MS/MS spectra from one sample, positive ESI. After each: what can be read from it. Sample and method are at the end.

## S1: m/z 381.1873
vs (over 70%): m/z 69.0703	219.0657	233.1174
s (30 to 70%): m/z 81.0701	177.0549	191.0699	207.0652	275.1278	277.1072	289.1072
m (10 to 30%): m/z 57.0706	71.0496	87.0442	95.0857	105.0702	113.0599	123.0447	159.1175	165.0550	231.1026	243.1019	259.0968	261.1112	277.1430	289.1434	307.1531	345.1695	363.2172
Small ions: 159.1175 C12H15+, 123.0447 C7H7O2+, 105.0702 C8H9+, 95.0857 C7H11+, 87.0442 C4H7O2+, 81.0701 C6H9+, 71.0496 C4H7O+, 69.0703 C5H9+, 57.0706 C4H9+. Retention 268 s.

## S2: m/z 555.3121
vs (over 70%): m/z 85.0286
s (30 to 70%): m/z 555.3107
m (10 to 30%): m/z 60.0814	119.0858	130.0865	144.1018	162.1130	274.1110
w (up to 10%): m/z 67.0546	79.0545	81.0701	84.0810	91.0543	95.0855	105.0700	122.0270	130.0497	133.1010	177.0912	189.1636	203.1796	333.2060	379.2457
Small ions: 162.1130 C7H16NO3+, 130.0497 C5H8NO3+, 119.0858 C9H11+, 105.0700 C8H9+, 91.0543 C7H7+, 85.0286 C4H5O2+, 81.0701 C6H9+, 67.0546 C5H7+, 60.0814 C3H10N+. Possible markers: 85.0286 (the acylcarnitine marker). Retention 268 s.

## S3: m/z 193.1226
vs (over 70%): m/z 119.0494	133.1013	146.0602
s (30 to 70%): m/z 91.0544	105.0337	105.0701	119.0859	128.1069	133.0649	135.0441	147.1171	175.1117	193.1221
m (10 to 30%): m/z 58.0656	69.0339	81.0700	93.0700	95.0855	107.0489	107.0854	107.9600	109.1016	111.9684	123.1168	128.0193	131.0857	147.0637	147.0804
Composition C12H17O2+; not identified further. Retention 270 s.
Peak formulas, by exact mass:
  193.1221 = C12H17O2+ (precursor)
  175.1117 = C12H15O+ (H2O lost)
  147.1171 = C11H15+ (CH2O2 lost)
  147.0804 = C10H11O+ (C2H6O lost)
  135.0441 = C8H7O2+ (C4H10 lost)
  133.1013 = C10H13+ (C2H4O2 lost)
  133.0649 = C9H9O+ (C3H8O lost)
  131.0857 = C10H11+ (C2H6O2 lost)
  123.1168 = C9H15+ (C3H2O2 lost)
  119.0859 = C9H11+ (C3H6O2 lost)
  119.0494 = C8H7O+ (C4H10O lost)
  109.1016 = C8H13+ (C4H4O2 lost)
  107.0854 = C8H11+ (C4H6O2 lost)
  107.0489 = C7H7O+ (C5H10O lost)
  105.0701 = C8H9+ (C4H8O2 lost)
  105.0337 = C7H5O+ (C5H12O lost)
  95.0855 = C7H11+ (C5H6O2 lost)
  93.0700 = C7H9+
  91.0544 = C7H7+
  81.0700 = C6H9+
  69.0339 = C4H5O+

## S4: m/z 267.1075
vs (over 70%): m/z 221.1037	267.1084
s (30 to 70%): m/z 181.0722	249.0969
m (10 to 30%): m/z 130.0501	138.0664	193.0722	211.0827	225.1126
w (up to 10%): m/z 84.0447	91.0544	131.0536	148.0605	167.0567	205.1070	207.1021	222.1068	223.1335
[M+H]+ of C11H14N4O4; best candidate, uncertain: 1-(3-carboxypropyl)-3,7-dimethylxanthine, Cn1cnc2c1c(=O)n(CCCC(=O)O)c(=O)n2C. Likely class: Imidazopyrimidines. Retention 271 s.
Chance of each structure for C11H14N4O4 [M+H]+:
  56% 1-(3-carboxypropyl)-3,7-dimethylxanthine, Cn1cnc2c1c(=O)n(CCCC(=O)O)c(=O)n2C
  44% something else
Peak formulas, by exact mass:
  267.1084 = C11H15N4O4+ (precursor)
  221.1037 = C10H13N4O2+ (CH2O2 lost)
  211.0827 = C8H11N4O3+ (C3H4O lost)
  193.0722 = C8H9N4O2+ (C3H6O2 lost)
  181.0722 = C7H9N4O2+ (C4H6O2 lost)
  138.0664 = C6H8N3O+
  130.0501 = C5H8NO3+
  91.0544 = C7H7+
  84.0447 = C4H6NO+

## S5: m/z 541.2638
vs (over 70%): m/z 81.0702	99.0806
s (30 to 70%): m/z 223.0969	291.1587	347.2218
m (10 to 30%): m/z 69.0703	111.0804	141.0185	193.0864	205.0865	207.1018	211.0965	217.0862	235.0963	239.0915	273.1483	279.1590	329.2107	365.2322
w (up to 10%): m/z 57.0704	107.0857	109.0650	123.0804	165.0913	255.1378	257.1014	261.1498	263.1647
Ion formula probably C27H41O11+. Retention 272 s.
Peak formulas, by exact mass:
  365.2322 = C21H33O5+
  347.2218 = C21H31O4+
  329.2107 = C21H29O3+
  291.1587 = C17H23O4+
  279.1590 = C16H23O4+
  273.1483 = C17H21O3+
  263.1647 = C16H23O3+
  261.1498 = C16H21O3+
  257.1014 = C12H17O6+
  255.1378 = C17H19O2+
  239.0915 = C12H15O5+
  235.0963 = C13H15O4+
  223.0969 = C12H15O4+
  217.0862 = C13H13O3+
  211.0965 = C11H15O4+
  207.1018 = C12H15O3+
  205.0865 = C12H13O3+
  193.0864 = C11H13O3+
  165.0913 = C10H13O2+
  141.0185 = C6H5O4+
  123.0804 = C8H11O+
  111.0804 = C7H11O+
  109.0650 = C7H9O+
  107.0857 = C8H11+
  99.0806 = C6H11O+
  81.0702 = C6H9+
  69.0703 = C5H9+
  57.0704 = C4H9+

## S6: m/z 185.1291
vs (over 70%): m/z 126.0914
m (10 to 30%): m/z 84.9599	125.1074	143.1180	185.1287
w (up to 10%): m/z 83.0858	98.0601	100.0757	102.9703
Likely formula C9H16N2O2 ([M+H]+, ion C9H17N2O2+). Retention 273 s.
Chance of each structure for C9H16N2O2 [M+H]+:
  43% N-[3-(2-oxopyrrolidin-1-yl)propyl]acetamide, CC(=O)NCCCN1CCCC1=O
  57% something else
Peak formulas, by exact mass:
  185.1287 = C9H17N2O2+ (precursor)
  143.1180 = C7H15N2O+ (C2H2O lost)
  126.0914 = C7H12NO+ (C2H5NO lost)
  125.1074 = C7H13N2+ (C2H4O2 lost)
  100.0757 = C5H10NO+ (C4H7NO lost)
  98.0601 = C5H8NO+ (C4H9NO lost)
  83.0858 = C6H11+

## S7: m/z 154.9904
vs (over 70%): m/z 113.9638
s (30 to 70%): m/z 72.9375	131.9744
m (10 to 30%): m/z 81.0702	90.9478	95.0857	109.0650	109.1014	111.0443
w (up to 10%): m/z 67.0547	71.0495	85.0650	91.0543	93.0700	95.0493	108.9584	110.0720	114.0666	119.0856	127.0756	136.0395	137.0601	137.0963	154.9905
Likely inorganic or metal-containing ion. Retention 275 s.

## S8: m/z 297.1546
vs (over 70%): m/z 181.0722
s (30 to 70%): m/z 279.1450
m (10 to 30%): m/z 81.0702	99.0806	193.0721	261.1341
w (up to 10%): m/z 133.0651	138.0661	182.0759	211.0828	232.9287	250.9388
Likely formula C13H20N4O4 ([M+H]+, ion C13H21N4O4+). Likely class: Imidazopyrimidines. Retention 278 s.
Chance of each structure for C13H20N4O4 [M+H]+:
  8% 1-(5,6-dihydroxyhexyl)-3,7-dimethylpurine-2,6-dione, Cn1cnc2c1c(=O)n(CCCCC(O)CO)c(=O)n2C
  5% 1-(4,5-dihydroxyhexyl)-3,7-dimethylpurine-2,6-dione, CC(O)C(O)CCCn1c(=O)c2c(ncn2C)n(C)c1=O
  87% something else
Peak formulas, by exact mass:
  279.1450 = C13H19N4O3+ (H2O lost)
  261.1341 = C13H17N4O2+ (2 H2O lost)
  211.0828 = C8H11N4O3+ (C5H10O lost)
  193.0721 = C8H9N4O2+
  181.0722 = C7H9N4O2+
  138.0661 = C6H8N3O+
  99.0806 = C6H11O+
  81.0702 = C6H9+

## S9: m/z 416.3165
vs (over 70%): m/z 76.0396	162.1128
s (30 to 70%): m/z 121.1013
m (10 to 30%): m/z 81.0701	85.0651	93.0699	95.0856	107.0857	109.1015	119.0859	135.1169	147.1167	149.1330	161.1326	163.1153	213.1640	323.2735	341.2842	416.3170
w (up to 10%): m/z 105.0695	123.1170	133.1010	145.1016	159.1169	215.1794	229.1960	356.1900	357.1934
Composition C26H42NO3+; not identified further. Likely class: Steroids and steroid derivatives. A better scan would help confirm this. Retention 278 s.
Peak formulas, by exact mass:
  416.3170 = C26H42NO3+ (precursor)
  341.2842 = C24H37O+ (C2H5NO2 lost)
  323.2735 = C24H35+ (C2H7NO3 lost)
  229.1960 = C17H25+
  215.1794 = C16H23+
  213.1640 = C16H21+
  162.1128 = C7H16NO3+
  161.1326 = C12H17+
  159.1169 = C12H15+
  149.1330 = C11H17+
  147.1167 = C11H15+
  145.1016 = C11H13+
  135.1169 = C10H15+
  133.1010 = C10H13+
  123.1170 = C9H15+
  121.1013 = C9H13+
  119.0859 = C9H11+
  109.1015 = C8H13+
  107.0857 = C8H11+
  105.0695 = C8H9+
  95.0856 = C7H11+
  93.0699 = C7H9+
  85.0651 = C5H9O+
  81.0701 = C6H9+
  76.0396 = C2H6NO2+

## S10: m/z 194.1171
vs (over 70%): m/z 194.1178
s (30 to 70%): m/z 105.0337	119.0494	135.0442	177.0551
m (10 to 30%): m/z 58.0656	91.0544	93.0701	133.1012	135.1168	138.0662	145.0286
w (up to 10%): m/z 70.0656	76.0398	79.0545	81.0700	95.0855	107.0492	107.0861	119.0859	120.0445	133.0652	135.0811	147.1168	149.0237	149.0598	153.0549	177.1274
Ion formula probably C11H16NO2+. Retention 280 s.
Peak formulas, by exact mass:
  194.1178 = C11H16NO2+ (precursor)
  149.0598 = C9H9O2+ (C2H7N lost)
  135.1168 = C10H15+ (CHNO2 lost)
  135.0811 = C9H11O+ (C2H5NO lost)
  135.0442 = C8H7O2+ (C3H9N lost)
  133.1012 = C10H13+ (CH3NO2 lost)
  133.0652 = C9H9O+ (C2H7NO lost)
  120.0445 = C7H6NO+ (C4H10O lost)
  119.0859 = C9H11+ (C2H5NO2 lost)
  119.0494 = C8H7O+ (C3H9NO lost)
  107.0861 = C8H11+ (C3H5NO2 lost)
  107.0492 = C7H7O+ (C4H9NO lost)
  105.0337 = C7H5O+ (C4H11NO lost)
  95.0855 = C7H11+ (C4H5NO2 lost)
  93.0701 = C7H9+
  91.0544 = C7H7+
  81.0700 = C6H9+
  79.0545 = C6H7+
  76.0398 = C2H6NO2+
  70.0656 = C4H8N+
  58.0656 = C3H8N+

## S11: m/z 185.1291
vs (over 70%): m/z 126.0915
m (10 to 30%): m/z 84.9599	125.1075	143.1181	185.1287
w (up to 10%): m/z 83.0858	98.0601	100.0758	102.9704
Likely formula C9H16N2O2 ([M+H]+, ion C9H17N2O2+). Retention 284 s.
Chance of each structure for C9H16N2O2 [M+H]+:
  35% N-[3-(2-oxopyrrolidin-1-yl)propyl]acetamide, CC(=O)NCCCN1CCCC1=O
  65% something else
Peak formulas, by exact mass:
  185.1287 = C9H17N2O2+ (precursor)
  143.1181 = C7H15N2O+ (C2H2O lost)
  126.0915 = C7H12NO+ (C2H5NO lost)
  125.1075 = C7H13N2+ (C2H4O2 lost)
  100.0758 = C5H10NO+ (C4H7NO lost)
  98.0601 = C5H8NO+ (C4H9NO lost)

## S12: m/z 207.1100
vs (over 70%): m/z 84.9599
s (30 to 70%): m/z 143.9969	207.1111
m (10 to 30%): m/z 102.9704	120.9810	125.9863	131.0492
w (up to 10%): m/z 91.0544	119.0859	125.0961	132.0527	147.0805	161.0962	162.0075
Ion formula probably C9H16N2NaO2+. Another ion of the same compound would help confirm this. Much of the strong signal is not assigned to this ion. Retention 285 s.

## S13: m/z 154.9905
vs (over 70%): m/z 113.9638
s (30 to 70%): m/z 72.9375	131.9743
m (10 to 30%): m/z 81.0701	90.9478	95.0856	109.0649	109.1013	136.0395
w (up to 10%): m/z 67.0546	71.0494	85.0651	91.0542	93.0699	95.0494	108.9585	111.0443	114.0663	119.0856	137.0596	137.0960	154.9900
Likely inorganic or metal-containing ion. Retention 286 s.

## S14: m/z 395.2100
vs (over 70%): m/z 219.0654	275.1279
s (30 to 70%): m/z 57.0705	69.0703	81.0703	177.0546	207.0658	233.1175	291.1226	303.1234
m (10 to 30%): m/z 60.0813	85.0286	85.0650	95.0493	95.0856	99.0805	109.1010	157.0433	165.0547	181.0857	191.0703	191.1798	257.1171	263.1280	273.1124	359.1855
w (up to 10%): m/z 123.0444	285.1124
Probably not a sample metabolite as such: calcium adduct ion, CaC15H35N2O7+. Retention 286 s.

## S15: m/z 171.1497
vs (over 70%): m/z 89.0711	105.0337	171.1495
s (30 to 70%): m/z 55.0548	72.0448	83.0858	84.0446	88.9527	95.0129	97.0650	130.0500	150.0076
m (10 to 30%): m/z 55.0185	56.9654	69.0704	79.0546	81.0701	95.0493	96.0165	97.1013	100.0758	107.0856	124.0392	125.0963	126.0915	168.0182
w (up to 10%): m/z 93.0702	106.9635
Likely formula C9H18N2O ([M+H]+, ion C9H19N2O+). A better scan would help confirm this. Retention 289 s.
Peak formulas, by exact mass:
  171.1495 = C9H19N2O+ (precursor)
  126.0915 = C7H12NO+ (C2H7N lost)
  125.0963 = C8H13O+ (CH6N2 lost)
  107.0856 = C8H11+ (CH8N2O lost)
  100.0758 = C5H10NO+ (C4H9N lost)
  97.1013 = C7H13+ (C2H6N2O lost)
  97.0650 = C6H9O+ (C3H10N2 lost)
  93.0702 = C7H9+ (C2H10N2O lost)
  89.0711 = C3H9N2O+ (C6H10 lost)
  84.0446 = C4H6NO+ (C5H13N lost)
  83.0858 = C6H11+ (C3H8N2O lost)
  81.0701 = C6H9+ (C3H10N2O lost)
  79.0546 = C6H7+ (C3H12N2O lost)
  72.0448 = C3H6NO+ (C6H13N lost)
  69.0704 = C5H9+
  55.0548 = C4H7+
  55.0185 = C3H3O+

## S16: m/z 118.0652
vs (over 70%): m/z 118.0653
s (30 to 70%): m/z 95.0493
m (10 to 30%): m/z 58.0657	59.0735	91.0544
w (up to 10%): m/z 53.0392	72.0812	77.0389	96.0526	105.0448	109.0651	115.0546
Composition C8H8N+; not identified further. Retention 289 s.

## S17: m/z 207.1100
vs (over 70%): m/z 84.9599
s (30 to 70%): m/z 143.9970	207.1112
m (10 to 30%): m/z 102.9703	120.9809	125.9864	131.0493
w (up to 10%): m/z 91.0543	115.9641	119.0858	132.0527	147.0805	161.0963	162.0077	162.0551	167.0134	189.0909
Ion formula probably C9H16N2NaO2+. Another ion of the same compound would help confirm this. Much of the strong signal is not assigned to this ion. Retention 296 s.

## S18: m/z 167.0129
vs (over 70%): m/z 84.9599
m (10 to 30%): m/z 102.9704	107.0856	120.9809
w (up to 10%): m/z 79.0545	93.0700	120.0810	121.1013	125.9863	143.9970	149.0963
Likely inorganic or metal-containing ion. Retention 297 s.

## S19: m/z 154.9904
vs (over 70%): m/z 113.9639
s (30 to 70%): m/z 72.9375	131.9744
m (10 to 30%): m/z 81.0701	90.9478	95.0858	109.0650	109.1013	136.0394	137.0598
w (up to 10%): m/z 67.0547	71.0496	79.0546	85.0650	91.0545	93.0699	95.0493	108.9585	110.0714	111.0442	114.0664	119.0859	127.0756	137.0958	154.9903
Likely inorganic or metal-containing ion. Retention 298 s.

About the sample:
Source: Homo sapiens
MS platform: Q Exactive
Method: C18 positive ESI, Q Exactive
Extract: methanol
Material: urine
Clinical group: healthy
Dataset: Amerindians UrbanizationGradient
